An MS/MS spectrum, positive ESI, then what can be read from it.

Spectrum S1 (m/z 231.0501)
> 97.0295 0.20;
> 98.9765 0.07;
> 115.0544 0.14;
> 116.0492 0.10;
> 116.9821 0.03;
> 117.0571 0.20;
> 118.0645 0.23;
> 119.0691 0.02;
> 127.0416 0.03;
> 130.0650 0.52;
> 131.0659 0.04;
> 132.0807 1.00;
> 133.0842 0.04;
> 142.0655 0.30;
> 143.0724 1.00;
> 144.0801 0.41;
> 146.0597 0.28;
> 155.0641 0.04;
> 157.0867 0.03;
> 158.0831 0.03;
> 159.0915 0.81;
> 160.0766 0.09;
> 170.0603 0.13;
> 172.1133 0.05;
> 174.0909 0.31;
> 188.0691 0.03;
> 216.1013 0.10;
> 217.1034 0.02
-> Best ion formula, uncertain: C9H11O7+. The call may need more than this one scan. Much of the strong signal is not assigned to this ion. tR 222 s.

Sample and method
Source given for the study: food metagenome
Mass spectrometer: maXis
Sample metadata: method: C18 reverse phase, positive ESI, maXis Impact HD; material: food; extract: ethanol-water
Dataset: GFOP - Food - Plate1-26;28
